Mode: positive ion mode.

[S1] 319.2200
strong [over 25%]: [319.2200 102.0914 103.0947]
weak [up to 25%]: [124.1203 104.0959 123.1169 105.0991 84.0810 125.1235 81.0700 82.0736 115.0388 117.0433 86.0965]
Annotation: Small ions: 123.1169 C9H15+, 102.0914 C5H12NO+, 84.0810 C5H10N+, 81.0700 C6H9+. Observed at 101 s.

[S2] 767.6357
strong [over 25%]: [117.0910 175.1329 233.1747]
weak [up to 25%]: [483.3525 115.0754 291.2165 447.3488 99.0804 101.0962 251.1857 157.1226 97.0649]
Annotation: Small ions: 117.0910 C6H13O2+, 115.0754 C6H11O2+, 99.0804 C6H11O+. Observed at 441 s.

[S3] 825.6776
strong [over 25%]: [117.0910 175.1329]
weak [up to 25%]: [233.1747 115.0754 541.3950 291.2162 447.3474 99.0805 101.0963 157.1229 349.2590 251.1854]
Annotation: Small ions: 117.0910 C6H13O2+, 115.0754 C6H11O2+, 99.0805 C6H11O+. Observed at 449 s.

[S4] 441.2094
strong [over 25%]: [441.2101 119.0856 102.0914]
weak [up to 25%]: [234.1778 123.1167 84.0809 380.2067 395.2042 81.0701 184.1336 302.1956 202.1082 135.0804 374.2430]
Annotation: Losses from the precursor: CH2O2 to 395.2042. Small ions: 135.0804 C9H11O+, 123.1167 C9H15+, 119.0856 C9H11+, 102.0914 C5H12NO+, 84.0809 C5H10N+, 81.0701 C6H9+. Observed at 235 s.

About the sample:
Species: Homo sapiens
Instrument: Q Exactive
Material: tooth powder
Method: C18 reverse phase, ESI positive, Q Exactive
Clinical group: no disease reported
Extract: methanol-water (1:1)
Study: phase2 1000 teeth
